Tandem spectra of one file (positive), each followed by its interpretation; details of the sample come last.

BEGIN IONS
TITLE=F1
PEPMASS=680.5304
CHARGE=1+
74.0970 100 C4H12N+
309.2783 66
57.0705 20 C4H9+
310.2812 18
73.0655 16 C4H9O+
337.3112 14 C22H41O2+
89.0601 12
117.0910 12 C6H13O2+
69.0706 11 C5H9+
60.0451 10 C2H6NO+
81.0705 10 C6H9+
83.0861 9 C6H11+
109.1015 7 C8H13+
97.1017 7 C7H13+
95.0859 7 C7H11+
55.0550 6 C4H7+
67.0549 5 C5H7+
END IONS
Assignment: Ion formula probably C36H74NO10+. This ion alone may not settle the call. Retention 10.7 min.

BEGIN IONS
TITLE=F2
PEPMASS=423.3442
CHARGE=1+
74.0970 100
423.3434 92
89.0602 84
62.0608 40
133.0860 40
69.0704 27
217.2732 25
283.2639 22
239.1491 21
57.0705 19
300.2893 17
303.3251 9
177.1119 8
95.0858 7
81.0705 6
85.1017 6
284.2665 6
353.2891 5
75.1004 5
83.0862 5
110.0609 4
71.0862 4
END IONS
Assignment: C24H48NaO4+; most likely C24H48O4 as [M+Na]+. No structure assigned. Retention 10.7 min.

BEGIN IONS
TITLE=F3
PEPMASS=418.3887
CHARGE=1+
74.0970 100
89.0601 29
217.1603 24
57.0704 12 C4H9+
303.3367 6
69.0704 5 C5H9+
71.0859 5 C5H11+
133.0859 5
81.0707 4 C6H9+
83.0858 4 C6H11+
END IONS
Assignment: Ion formula probably C24H52NO4+. Retention 10.7 min.

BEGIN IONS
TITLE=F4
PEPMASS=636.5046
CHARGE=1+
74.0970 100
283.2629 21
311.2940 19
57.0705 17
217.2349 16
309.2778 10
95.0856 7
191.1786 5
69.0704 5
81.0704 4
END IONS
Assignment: Small ions: 95.0856 C7H11+, 74.0970 C4H12N+, 57.0705 C4H9+. No formula scored well. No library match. Retention 10.7 min.

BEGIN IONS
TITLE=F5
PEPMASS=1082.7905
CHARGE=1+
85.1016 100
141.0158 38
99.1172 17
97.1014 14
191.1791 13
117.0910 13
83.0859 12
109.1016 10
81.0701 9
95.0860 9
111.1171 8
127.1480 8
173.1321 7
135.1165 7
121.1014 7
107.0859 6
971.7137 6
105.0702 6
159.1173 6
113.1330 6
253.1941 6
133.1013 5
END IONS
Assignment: Small ions: 127.1480 C9H19+, 117.0910 C6H13O2+, 113.1330 C8H17+, 111.1171 C8H15+, 109.1016 C8H13+, 107.0859 C8H11+, 105.0702 C8H9+, 99.1172 C7H15+, 97.1014 C7H13+, 95.0860 C7H11+, 85.1016 C6H13+, 83.0859 C6H11+, 81.0701 C6H9+. No formula scored well. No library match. Retention 10.8 min.

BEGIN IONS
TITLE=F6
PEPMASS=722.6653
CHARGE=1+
74.0970 100
57.0706 12 C4H9+
59.0499 11 C3H7O+
216.9000 7
END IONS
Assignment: Ion formula probably C45H88NO5+. Retention 10.8 min.

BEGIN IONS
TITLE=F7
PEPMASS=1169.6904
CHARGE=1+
941.7042 100
942.7083 65
335.2198 43 C16H27N6O2+
629.4755 35
685.4668 30
1055.6932 26
1056.6906 23
81.0707 17 C6H9+
686.4645 17 C40H64NO8+
95.0861 17 C7H11+
943.7124 15
630.4780 13
109.1013 13 C8H13+
141.1273 13 C9H17O+
1057.7089 13
1019.7244 11
277.2156 10 C16H27N3O+•
336.2226 10
135.1168 10 C10H15+
93.0702 10 C7H9+
191.1796 9 C14H23+
119.0861 8 C9H11+
END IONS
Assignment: Ion formula probably C56H97N8O18+. Retention 10.8 min.

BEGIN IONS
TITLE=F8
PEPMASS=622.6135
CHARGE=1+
74.0970 100 C4H12N+
57.0706 13 C4H9+
75.1001 5
END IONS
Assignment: Ion formula probably C40H80NO3+. Retention 10.8 min.

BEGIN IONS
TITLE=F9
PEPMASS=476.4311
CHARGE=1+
74.0970 100 C4H12N+
216.7835 15
57.0706 12 C4H9+
END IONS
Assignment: Ion formula probably C27H58NO5+. This ion alone may not settle the call. Retention 10.8 min.

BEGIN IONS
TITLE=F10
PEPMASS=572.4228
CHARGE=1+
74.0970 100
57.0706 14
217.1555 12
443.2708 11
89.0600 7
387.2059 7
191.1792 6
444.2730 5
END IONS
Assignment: Small ions: 89.0600 C4H9O2+, 74.0970 C4H12N+. No formula scored well. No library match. Retention 10.8 min.

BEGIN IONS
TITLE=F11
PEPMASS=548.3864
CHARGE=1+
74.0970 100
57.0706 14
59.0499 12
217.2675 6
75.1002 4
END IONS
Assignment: Small ions: 74.0970 C4H12N+. Formula candidates: C32H55NO4P+ (55% of fragment height). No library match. Retention 10.8 min.

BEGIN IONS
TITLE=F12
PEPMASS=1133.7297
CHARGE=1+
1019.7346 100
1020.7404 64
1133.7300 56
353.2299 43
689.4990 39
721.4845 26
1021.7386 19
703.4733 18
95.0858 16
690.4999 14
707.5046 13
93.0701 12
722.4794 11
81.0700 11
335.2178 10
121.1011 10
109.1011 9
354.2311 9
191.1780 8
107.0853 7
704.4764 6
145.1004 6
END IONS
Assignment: Small ions: 109.1011 C8H13+, 107.0853 C8H11+, 95.0858 C7H11+, 93.0701 C7H9+, 81.0700 C6H9+. No formula scored well. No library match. Retention 10.8 min.

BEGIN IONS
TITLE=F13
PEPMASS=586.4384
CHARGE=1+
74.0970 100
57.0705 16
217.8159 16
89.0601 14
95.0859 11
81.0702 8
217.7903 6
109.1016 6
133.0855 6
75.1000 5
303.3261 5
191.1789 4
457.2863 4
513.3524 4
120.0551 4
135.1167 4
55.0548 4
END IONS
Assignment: Small ions: 109.1016 C8H13+, 95.0859 C7H11+, 89.0601 C4H9O2+, 81.0702 C6H9+, 74.0970 C4H12N+, 57.0705 C4H9+. Formula candidates: C36H61NO3P+ (59% of fragment height). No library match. Retention 10.8 min.

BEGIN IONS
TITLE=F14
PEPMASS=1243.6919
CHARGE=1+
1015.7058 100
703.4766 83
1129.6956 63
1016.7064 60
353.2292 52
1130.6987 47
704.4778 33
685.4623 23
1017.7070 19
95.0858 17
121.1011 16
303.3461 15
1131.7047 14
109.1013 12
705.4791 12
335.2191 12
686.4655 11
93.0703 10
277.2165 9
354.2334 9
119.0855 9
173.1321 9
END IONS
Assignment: Small ions: 119.0855 C9H11+, 109.1013 C8H13+, 95.0858 C7H11+, 93.0703 C7H9+. No formula scored well. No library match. Retention 10.9 min.

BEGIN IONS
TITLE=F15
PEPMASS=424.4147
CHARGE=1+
74.0970 100 C4H12N+
89.0602 52
62.0608 40 C2H8NO+
69.0705 32 C5H9+
133.0858 25
424.4154 25 C27H54NO2+ (precursor)
283.2639 25 C18H35O2+ (C9H19N lost)
300.2907 16 C18H38NO2+ (C9H16 lost)
57.0705 15 C4H9+
239.1489 10
303.3300 8
71.0861 7 C5H11+
83.0858 6 C6H11+
END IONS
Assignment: Ion formula probably C27H54NO2+. Retention 10.9 min.

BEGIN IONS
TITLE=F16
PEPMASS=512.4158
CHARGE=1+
89.0602 100 C4H9O2+
74.0970 59
133.0860 46
57.0706 10 C4H9+
512.4215 9 C26H58NO8+ (precursor)
177.1116 9 C8H17O4+
303.3376 7
71.0859 5 C5H11+
87.0446 4 C4H7O2+
368.3525 4 C23H46NO2+ (C3H12O6 lost)
END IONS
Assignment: Ion formula probably C26H58NO8+. Retention 10.9 min.

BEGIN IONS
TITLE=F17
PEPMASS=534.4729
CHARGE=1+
74.0970 100 C4H12N+
57.0706 15 C4H9+
282.2796 10 C18H36NO+
81.0703 5 C6H9+
75.1002 5
END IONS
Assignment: Ion formula probably C30H64NO6+. This ion alone may not settle the call. Retention 10.9 min.

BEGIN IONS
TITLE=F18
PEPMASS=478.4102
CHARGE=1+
74.0970 100
57.0705 51 C4H9+
71.0861 38 C5H11+
85.1016 19 C6H13+
59.0498 17 C3H7O+
87.0444 10 C4H7O2+
89.0600 7
95.0856 5 C7H11+
99.1171 4 C7H15+
117.0910 4 C6H13O2+
69.0704 4 C5H9+
END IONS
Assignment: Ion formula probably C26H56NO6+. Retention 10.9 min.

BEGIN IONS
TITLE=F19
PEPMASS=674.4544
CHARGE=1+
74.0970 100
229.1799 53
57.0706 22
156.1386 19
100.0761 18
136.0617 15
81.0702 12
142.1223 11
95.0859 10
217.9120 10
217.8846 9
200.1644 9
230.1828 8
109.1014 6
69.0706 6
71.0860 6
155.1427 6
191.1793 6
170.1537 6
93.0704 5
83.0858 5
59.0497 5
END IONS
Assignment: Small ions: 156.1386 C9H18NO+, 136.0617 C5H6N5+, 109.1014 C8H13+, 100.0761 C5H10NO+, 95.0859 C7H11+, 93.0704 C7H9+, 83.0858 C6H11+, 81.0702 C6H9+, 74.0970 C4H12N+, 71.0860 C5H11+, 59.0497 C3H7O+. Commonly read as 136.0617 (protonated adenine), though other structures fit. Formula candidates: C39H65NO6P+ (62% of fragment height). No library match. Retention 10.9 min.

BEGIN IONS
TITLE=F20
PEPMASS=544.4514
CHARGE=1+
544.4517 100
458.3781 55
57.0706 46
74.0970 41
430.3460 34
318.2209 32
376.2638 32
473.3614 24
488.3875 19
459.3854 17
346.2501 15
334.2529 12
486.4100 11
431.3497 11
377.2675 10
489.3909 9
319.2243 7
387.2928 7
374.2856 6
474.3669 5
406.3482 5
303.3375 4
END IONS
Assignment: Small ions: 74.0970 C4H12N+. No formula scored well. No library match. Retention 10.9 min.

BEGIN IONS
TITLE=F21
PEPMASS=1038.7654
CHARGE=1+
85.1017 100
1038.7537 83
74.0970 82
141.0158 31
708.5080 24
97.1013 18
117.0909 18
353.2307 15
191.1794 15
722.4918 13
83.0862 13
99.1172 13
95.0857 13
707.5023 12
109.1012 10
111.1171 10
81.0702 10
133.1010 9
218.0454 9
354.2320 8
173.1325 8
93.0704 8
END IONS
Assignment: Small ions: 173.1325 C13H17+, 117.0909 C6H13O2+, 111.1171 C8H15+, 109.1012 C8H13+, 99.1172 C7H15+, 97.1013 C7H13+, 95.0857 C7H11+, 93.0704 C7H9+, 85.1017 C6H13+, 83.0862 C6H11+, 81.0702 C6H9+, 74.0970 C4H12N+. No formula scored well. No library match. Retention 10.9 min.

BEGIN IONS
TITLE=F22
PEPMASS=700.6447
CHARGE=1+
74.0970 100 C4H12N+
60.0450 61 C2H6NO+
89.0602 36
282.2791 35 C18H36NO+
57.0706 26 C4H9+
59.0498 22 C3H7O+
95.0859 22 C7H11+
264.2680 21
81.0704 19 C6H9+
67.0549 18 C5H7+
133.0860 17
69.0705 14 C5H9+
109.1015 13 C8H13+
71.0862 12 C5H11+
83.0860 12 C6H11+
121.1014 11
97.1016 11 C7H13+
191.1796 10 C14H23+
300.2899 10 C18H38NO2+
226.9516 8
87.0444 8 C4H7O2+
93.0702 7 C7H9+
END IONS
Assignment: Tentatively the lipid Cer 42:0;O5 (C42H85NO6, [M+H]+). Retention 11.0 min.

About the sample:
Source given for the study: environmental samples
Instrument: Q Exactive HF
Preparation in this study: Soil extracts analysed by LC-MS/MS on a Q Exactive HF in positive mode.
Run details: material: forest soil; setting: forest; method: positive mode LC-MS/MS, Q Exactive HF
Dataset: Tuebingen Forest Soil Meta-Metabolome
Repository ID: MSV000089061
